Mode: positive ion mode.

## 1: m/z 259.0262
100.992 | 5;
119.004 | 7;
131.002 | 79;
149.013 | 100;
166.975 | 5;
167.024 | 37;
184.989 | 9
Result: Reads as metal adduct ion. Observed at 2.8 min.

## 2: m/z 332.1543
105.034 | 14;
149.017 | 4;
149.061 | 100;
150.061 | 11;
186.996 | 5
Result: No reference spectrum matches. No confident formula. Observed at 3.0 min.

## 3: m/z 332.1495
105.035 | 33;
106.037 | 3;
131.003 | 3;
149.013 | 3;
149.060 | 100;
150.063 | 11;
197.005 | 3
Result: [M+NH4]+ of C18H18O5; probably Diethylene glycol dibenzoate, O=C(OCCOCCOC(=O)c1ccccc1)c1ccccc1 or a near isomer. Observed at 3.6 min.
Assigned peaks: m/z 149.060 C9H9O2+ loss of C9H13NO3; m/z 105.035 C7H5O+
Ranked candidates for C18H18O5 [M+NH4]+: Diethylene glycol dibenzoate, O=C(OCCOCCOC(=O)c1ccccc1)c1ccccc1 (0.49); not listed (0.51)

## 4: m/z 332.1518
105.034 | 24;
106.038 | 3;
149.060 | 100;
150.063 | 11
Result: [M+NH4]+ of C18H18O5; probably Diethylene glycol dibenzoate, O=C(OCCOCCOC(=O)c1ccccc1)c1ccccc1 or a near isomer. Class: Benzene and substituted derivatives. Observed at 6.2 min.
Assigned peaks: m/z 149.060 C9H9O2+ loss of C9H13NO3; m/z 105.034 C7H5O+
Ranked candidates for C18H18O5 [M+NH4]+: Diethylene glycol dibenzoate, O=C(OCCOCCOC(=O)c1ccccc1)c1ccccc1 (0.49); not listed (0.51)

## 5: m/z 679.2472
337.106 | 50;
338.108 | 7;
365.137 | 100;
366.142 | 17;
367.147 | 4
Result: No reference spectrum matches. Candidate ion formulas, none certain: C29H43O18+ 0.33. Observed at 9.2 min.

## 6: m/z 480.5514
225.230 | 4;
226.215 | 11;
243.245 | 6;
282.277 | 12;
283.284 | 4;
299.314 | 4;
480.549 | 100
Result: Best ion formula, uncertain: C33H70N+. This scan alone may not settle the call. Observed at 10.5 min.

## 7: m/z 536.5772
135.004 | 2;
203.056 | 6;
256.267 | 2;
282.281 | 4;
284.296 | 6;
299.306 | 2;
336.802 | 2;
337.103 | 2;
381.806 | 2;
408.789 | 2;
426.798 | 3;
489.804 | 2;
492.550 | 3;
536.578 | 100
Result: Best ion formula, uncertain: C36H74NO+. Observed at 11.5 min.

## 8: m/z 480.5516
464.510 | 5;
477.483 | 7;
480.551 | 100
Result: Ion formula C33H70N+; adduct and structure open. This scan alone may not settle the call. Observed at 12.0 min.

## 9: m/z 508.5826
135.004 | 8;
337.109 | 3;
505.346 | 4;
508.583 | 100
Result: Best ion formula, uncertain: C35H74N+. Observed at 12.5 min.

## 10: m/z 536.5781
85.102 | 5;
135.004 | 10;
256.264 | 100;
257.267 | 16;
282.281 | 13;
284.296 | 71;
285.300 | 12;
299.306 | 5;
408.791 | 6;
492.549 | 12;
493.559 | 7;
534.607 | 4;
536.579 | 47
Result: Best ion formula, uncertain: C36H74NO+. Observed at 12.8 min.
Assigned peaks: m/z 536.579 C36H74NO+ (precursor); m/z 492.549 C34H70N+ loss of C2H4O; m/z 284.296 C18H38NO+; m/z 282.281 C18H36NO+; m/z 256.264 C16H34NO+; m/z 85.102 C6H13+
Ranked candidates for C36H73NO [M+H]+: CCCCCCCCCCCCCCCCCCCCNC(=O)CCCCCCCCCCCCCCC (in silico) (0.12); N-octadecyloctadecanamide, CCCCCCCCCCCCCCCCCCNC(=O)CCCCCCCCCCCCCCCCC (0.10); not listed (0.78)

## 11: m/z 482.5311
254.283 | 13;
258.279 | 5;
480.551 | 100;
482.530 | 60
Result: Reads as inorganic or metal-containing ion. Observed at 13.0 min.

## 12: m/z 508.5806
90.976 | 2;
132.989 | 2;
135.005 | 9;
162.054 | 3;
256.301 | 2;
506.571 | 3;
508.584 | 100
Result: Best ion formula, uncertain: C35H74N+. This scan alone may not settle the call. Observed at 13.0 min.

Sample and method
Mass spectrometer: maXis
Study design: Untargeted LC-MS/MS metabolomics of commercial and homemade fermented beverages and related liquid foods (beer, wine, kombucha, spirits, kefir and others) from the Global FoodOmics project. Samples differ by product type and there is no experimental intervention.
Run type: blank
Method: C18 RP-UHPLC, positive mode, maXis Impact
Project: GFOP - Food - Plate3 fermentedLQ
